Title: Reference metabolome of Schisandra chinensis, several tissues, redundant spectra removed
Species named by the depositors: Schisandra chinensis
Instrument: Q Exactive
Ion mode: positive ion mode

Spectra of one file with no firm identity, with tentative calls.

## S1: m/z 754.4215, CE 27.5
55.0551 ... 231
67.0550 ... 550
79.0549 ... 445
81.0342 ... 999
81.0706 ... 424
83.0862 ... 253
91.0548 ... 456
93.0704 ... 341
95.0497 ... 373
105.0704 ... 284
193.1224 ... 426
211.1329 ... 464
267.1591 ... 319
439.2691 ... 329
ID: Small ions: 105.0704 C8H9+, 95.0497 C6H7O+, 93.0704 C7H9+, 91.0548 C7H7+, 83.0862 C6H11+. Often a marker: 91.0548 (benzyl or tropylium); isomers are possible.

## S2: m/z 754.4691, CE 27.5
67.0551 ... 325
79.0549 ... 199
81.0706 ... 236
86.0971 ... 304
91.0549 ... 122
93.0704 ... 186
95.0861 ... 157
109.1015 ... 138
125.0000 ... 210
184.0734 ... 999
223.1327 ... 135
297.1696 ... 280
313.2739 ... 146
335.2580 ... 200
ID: Small ions: 109.1015 C8H13+, 95.0861 C7H11+, 93.0704 C7H9+, 91.0549 C7H7+, 86.0971 C5H12N+.

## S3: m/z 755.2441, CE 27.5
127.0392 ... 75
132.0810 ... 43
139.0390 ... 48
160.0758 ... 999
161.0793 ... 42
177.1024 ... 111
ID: Small ions: 127.0392 C6H7O3+. Tentative formulas, best first: C40H39N2O13+ (92% of fragment height).

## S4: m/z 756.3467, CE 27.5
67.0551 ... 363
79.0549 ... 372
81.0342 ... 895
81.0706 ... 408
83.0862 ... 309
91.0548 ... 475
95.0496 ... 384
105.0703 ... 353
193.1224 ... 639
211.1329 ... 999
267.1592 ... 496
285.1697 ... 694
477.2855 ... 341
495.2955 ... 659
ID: Small ions: 105.0703 C8H9+, 95.0496 C6H7O+, 91.0548 C7H7+, 83.0862 C6H11+. Often a marker: 91.0548 (benzyl or tropylium); isomers are possible.

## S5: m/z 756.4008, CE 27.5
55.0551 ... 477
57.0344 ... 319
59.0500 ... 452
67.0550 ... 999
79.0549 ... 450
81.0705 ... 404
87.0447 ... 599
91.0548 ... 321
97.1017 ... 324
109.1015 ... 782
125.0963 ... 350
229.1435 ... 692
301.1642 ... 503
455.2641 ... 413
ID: Small ions: 125.0963 C8H13O+, 109.1015 C8H13+, 97.1017 C7H13+, 91.0548 C7H7+, 87.0447 C4H7O2+, 81.0705 C6H9+. Often a marker: 91.0548 (benzyl or tropylium); isomers are possible.

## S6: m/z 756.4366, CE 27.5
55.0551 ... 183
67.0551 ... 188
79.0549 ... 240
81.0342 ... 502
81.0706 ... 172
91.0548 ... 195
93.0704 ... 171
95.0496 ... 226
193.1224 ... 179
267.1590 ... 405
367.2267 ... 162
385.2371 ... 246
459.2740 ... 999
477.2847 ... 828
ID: Small ions: 95.0496 C6H7O+, 93.0704 C7H9+, 91.0548 C7H7+. Often a marker: 91.0548 (benzyl or tropylium); isomers are possible. Tentative formulas, best first: C39H68NO9P2+ (83% of fragment height).

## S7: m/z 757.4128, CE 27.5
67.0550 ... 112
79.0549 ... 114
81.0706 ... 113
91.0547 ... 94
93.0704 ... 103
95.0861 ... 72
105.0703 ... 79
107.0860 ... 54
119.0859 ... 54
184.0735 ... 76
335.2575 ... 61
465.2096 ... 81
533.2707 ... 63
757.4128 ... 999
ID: Small ions: 119.0859 C9H11+, 107.0860 C8H11+, 105.0703 C8H9+, 95.0861 C7H11+, 93.0704 C7H9+, 91.0547 C7H7+, 79.0549 C6H7+. Often a marker: 91.0547 (benzyl or tropylium); isomers are possible.

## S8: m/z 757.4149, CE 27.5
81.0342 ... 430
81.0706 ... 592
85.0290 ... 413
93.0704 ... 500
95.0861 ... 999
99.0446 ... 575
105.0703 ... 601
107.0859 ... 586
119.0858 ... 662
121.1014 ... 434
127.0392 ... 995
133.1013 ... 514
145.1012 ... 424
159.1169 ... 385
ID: Small ions: 159.1169 C12H15+, 145.1012 C11H13+, 133.1013 C10H13+, 127.0392 C6H7O3+, 121.1014 C9H13+, 119.0858 C9H11+, 107.0859 C8H11+, 105.0703 C8H9+, 99.0446 C5H7O2+, 95.0861 C7H11+, 93.0704 C7H9+, 85.0290 C4H5O2+. Tentative formulas, best first: C42H61O12+ (85% of fragment height).

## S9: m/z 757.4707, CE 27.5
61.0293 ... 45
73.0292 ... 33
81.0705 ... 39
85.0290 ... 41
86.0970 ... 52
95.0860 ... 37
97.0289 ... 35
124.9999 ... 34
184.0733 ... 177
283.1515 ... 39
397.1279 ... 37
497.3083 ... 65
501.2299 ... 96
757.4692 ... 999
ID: Small ions: 97.0289 C5H5O2+, 95.0860 C7H11+, 86.0970 C5H12N+, 85.0290 C4H5O2+, 81.0705 C6H9+.

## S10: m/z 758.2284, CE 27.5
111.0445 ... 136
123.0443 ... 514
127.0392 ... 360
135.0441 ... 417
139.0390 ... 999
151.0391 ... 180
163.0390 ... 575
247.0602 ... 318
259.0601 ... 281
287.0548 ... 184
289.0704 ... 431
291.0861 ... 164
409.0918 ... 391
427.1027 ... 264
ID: Tentatively OCC1OC(OC2C(c3ccc(O)c(O)c3)Oc3cc(O)cc(O)c3C2c2c(O)cc(O)c3c2OC(c2ccc(O)c(O)c2)C(O)C3)C(O)C(O)C1O or a related isomer (C36H36O17, [M+NH4]+).
Peak formulas, by exact mass: 111.0445 C6H7O2+ | 123.0443 C7H7O2+ | 127.0392 C6H7O3+ | 135.0441 C8H7O2+ | 139.0390 C7H7O3+ | 151.0391 C8H7O3+ | 163.0390 C9H7O3+ | 247.0602 C13H11O5+ | 259.0601 C14H11O5+ | 287.0548 C15H11O6+ | 289.0704 C15H13O6+ | 291.0861 C15H15O6+ | 409.0918 C22H17O8+ | 427.1027 C22H19O9+

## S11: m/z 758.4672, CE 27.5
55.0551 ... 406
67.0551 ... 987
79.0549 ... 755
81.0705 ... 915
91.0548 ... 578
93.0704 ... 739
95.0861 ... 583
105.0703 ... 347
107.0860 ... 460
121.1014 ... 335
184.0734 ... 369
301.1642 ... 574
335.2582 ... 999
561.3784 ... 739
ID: Small ions: 121.1014 C9H13+, 107.0860 C8H11+, 105.0703 C8H9+, 95.0861 C7H11+, 93.0704 C7H9+, 91.0548 C7H7+. Often a marker: 91.0548 (benzyl or tropylium); isomers are possible.

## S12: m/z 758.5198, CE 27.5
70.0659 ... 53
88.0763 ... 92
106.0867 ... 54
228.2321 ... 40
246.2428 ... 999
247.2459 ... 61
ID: Tentative formulas, best first: C44H72NO9+ (75% of fragment height). If right, neutral C44H71NO9, [M+H]+. If C44H72NO9+: fragments: 246.2428 C14H32NO2+, 228.2321 C14H30NO+, 106.0867 C4H12NO2+, 88.0763 C4H10NO+, 70.0659 C4H8N+.

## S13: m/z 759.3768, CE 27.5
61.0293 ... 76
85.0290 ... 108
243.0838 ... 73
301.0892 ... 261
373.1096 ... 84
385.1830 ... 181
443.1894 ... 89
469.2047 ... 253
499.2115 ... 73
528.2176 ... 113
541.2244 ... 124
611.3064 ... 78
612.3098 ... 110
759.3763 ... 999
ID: Small ions: 85.0290 C4H5O2+.

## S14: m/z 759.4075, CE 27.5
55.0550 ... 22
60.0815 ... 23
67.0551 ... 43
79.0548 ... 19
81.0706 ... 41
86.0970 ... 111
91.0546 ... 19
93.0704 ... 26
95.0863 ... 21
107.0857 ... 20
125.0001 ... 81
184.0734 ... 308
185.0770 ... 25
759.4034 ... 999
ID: Small ions: 107.0857 C8H11+, 93.0704 C7H9+, 91.0546 C7H7+, 86.0970 C5H12N+, 79.0548 C6H7+.

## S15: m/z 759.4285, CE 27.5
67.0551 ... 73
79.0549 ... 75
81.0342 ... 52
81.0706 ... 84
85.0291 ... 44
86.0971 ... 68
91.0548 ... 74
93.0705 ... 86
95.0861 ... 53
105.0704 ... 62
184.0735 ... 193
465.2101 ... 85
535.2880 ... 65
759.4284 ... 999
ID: Small ions: 105.0704 C8H9+, 95.0861 C7H11+, 93.0705 C7H9+, 91.0548 C7H7+, 86.0971 C5H12N+. Often a marker: 91.0548 (benzyl or tropylium); isomers are possible.

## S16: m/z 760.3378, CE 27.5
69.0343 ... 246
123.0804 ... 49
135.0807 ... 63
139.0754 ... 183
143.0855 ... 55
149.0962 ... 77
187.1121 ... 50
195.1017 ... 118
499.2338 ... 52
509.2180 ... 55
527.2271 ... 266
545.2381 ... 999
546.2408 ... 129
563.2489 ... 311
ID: C35H54NO17+; most likely C35H50O17 as [M+NH4]+. No structure assigned. Much of the strong signal is not assigned to this ion.

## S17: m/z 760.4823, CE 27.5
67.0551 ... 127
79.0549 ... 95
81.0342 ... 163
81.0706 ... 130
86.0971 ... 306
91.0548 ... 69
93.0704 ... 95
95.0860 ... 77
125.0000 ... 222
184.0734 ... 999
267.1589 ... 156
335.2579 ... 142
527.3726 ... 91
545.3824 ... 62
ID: Small ions: 95.0860 C7H11+, 93.0704 C7H9+, 91.0548 C7H7+, 86.0971 C5H12N+.

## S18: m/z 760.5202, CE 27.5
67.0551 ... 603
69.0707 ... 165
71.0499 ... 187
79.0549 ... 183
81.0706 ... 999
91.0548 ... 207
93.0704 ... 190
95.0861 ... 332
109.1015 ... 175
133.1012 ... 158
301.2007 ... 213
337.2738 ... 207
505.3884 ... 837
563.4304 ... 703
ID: C40H74NO12+; most likely C40H70O12 as [M+NH4]+. No structure assigned.
Peak formulas, by exact mass: 67.0551 C5H7+ | 69.0707 C5H9+ | 71.0499 C4H7O+ | 79.0549 C6H7+ | 81.0706 C6H9+ | 91.0548 C7H7+ | 93.0704 C7H9+ | 95.0861 C7H11+ | 109.1015 C8H13+ | 133.1012 C10H13+ | 301.2007 C16H29O5+ | 337.2738 C21H37O3+ | 505.3884 C31H53O5+ | 563.4304 C34H59O6+ loss of C6H15NO6

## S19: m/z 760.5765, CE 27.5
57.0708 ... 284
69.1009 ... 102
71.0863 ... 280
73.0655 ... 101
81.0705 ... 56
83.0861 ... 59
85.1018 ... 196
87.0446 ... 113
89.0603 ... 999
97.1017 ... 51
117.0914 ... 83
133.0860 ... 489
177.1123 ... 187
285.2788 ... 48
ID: Tentatively CCCCCCCCCCCCCCOCCOCCOCCOCCOCCOCCOCCOCCOCCOCCOCCOCCO or a related isomer (C38H78O13, [M+NH4]+). Class: Organooxygen compounds.
Ranked candidates for C38H78O13 [M+NH4]+: CCCCCCCCCCCCCCOCCOCCOCCOCCOCCOCCOCCOCCOCCOCCOCCOCCO: 0.52 | none of these: 0.48
Peak formulas, by exact mass: 57.0708 C4H9+ | 71.0863 C5H11+ | 73.0655 C4H9O+ | 81.0705 C6H9+ | 83.0861 C6H11+ | 85.1018 C6H13+ | 87.0446 C4H7O2+ | 89.0603 C4H9O2+ | 97.1017 C7H13+ | 117.0914 C6H13O2+ | 133.0860 C6H13O3+ | 177.1123 C8H17O4+ | 285.2788 C18H37O2+

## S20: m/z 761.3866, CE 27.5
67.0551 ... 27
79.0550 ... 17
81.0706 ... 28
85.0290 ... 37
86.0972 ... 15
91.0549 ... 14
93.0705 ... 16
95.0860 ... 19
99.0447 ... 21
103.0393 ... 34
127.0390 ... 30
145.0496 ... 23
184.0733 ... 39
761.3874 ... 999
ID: Small ions: 145.0496 C6H9O4+, 127.0390 C6H7O3+, 103.0393 C4H7O3+, 99.0447 C5H7O2+, 95.0860 C7H11+, 93.0705 C7H9+, 85.0290 C4H5O2+.

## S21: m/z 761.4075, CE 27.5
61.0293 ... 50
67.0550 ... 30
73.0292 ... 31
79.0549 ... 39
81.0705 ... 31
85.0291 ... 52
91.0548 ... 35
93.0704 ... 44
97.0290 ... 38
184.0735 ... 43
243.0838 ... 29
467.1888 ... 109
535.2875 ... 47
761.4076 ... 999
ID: Small ions: 97.0290 C5H5O2+, 93.0704 C7H9+, 91.0548 C7H7+, 81.0705 C6H9+. Often a marker: 91.0548 (benzyl or tropylium); isomers are possible.

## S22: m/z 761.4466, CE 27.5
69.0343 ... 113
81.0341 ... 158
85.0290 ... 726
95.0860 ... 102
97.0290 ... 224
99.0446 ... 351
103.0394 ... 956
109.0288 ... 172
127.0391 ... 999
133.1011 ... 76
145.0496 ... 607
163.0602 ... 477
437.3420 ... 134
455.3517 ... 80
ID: Ion formula probably C42H65O12+.
Peak formulas, by exact mass: 69.0343 C4H5O+ | 81.0341 C5H5O+ | 85.0290 C4H5O2+ | 95.0860 C7H11+ | 97.0290 C5H5O2+ | 99.0446 C5H7O2+ | 103.0394 C4H7O3+ | 109.0288 C6H5O2+ | 127.0391 C6H7O3+ | 133.1011 C10H13+ | 145.0496 C6H9O4+ | 163.0602 C6H11O5+ | 437.3420 C30H45O2+ | 455.3517 C30H47O3+

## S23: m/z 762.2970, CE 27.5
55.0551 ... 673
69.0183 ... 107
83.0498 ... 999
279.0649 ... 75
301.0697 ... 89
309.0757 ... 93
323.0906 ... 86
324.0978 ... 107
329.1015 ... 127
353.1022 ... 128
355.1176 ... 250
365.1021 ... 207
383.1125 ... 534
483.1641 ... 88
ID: Ion formula probably C37H48NO16+.
Peak formulas, by exact mass: 55.0551 C4H7+ | 83.0498 C5H7O+ | 279.0649 C17H11O4+ | 309.0757 C18H13O5+ | 329.1015 C18H17O6+ | 353.1022 C20H17O6+ | 355.1176 C20H19O6+ | 365.1021 C21H17O6+ | 383.1125 C21H19O7+

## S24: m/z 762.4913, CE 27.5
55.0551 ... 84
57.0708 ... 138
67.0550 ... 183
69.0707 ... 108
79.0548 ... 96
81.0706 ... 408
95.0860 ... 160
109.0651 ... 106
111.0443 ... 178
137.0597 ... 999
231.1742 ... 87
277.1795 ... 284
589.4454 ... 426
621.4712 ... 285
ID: Small ions: 111.0443 C6H7O2+, 109.0651 C7H9O+, 95.0860 C7H11+, 79.0548 C6H7+.

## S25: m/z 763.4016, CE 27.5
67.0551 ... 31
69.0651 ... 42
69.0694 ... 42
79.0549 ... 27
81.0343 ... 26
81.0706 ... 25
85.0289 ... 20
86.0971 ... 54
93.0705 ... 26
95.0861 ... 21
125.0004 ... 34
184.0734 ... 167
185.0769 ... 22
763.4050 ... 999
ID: Small ions: 95.0861 C7H11+, 93.0705 C7H9+, 86.0971 C5H12N+, 85.0289 C4H5O2+.

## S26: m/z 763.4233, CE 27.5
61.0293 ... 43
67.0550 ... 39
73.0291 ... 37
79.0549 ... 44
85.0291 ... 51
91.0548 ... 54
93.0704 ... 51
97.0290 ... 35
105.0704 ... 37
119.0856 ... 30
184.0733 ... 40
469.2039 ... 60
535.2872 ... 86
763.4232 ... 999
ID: Small ions: 119.0856 C9H11+, 105.0704 C8H9+, 97.0290 C5H5O2+, 93.0704 C7H9+, 91.0548 C7H7+. Often a marker: 91.0548 (benzyl or tropylium); isomers are possible.

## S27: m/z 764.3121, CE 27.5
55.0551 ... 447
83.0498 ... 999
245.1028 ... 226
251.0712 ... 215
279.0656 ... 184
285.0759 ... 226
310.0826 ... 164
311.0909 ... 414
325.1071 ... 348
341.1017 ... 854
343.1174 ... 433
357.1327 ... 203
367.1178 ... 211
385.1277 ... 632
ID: Small ions: 83.0498 C5H7O+.

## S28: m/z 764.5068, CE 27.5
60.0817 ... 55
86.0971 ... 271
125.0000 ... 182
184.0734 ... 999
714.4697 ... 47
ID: C39H75NO11P+; most likely C39H74NO11P as [M+H]+. No structure assigned.
Ranked candidates for C39H74NO11P [M+H]+: CCCCCCCOC(=O)CCCCCCC(=O)CCC(COP(=O)([O-])OCC[N+](C)(C)C)OC(=O)CCCCCCC(=O)OCCCCCCC: 0.48 | none of these: 0.52
Peak formulas, by exact mass: 60.0817 C3H10N+ | 86.0971 C5H12N+ | 125.0000 C2H6O4P+ | 184.0734 C5H15NO4P+ | 714.4697 C38H69NO9P+ loss of CH6O2

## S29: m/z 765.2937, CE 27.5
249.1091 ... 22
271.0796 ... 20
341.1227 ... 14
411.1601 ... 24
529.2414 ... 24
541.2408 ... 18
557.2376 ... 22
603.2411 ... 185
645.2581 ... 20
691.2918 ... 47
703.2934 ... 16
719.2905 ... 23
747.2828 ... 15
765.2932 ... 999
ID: C35H50NaO17+; most likely C35H50O17 as [M+Na]+. No structure assigned.
Peak formulas, by exact mass: 271.0796 C10H16NaO7+ | 341.1227 C16H21O8+ | 411.1601 C27H23O4+ | 529.2414 C27H38NaO9+ | 541.2408 C28H38NaO9+ | 603.2411 C29H40NaO12+ loss of C6H10O5 | 703.2934 C34H48NaO14+ loss of CH2O3 | 719.2905 C34H48NaO15+ loss of CH2O2 | 747.2828 C35H48NaO16+ loss of H2O | 765.2932 C35H50NaO17+ precursor
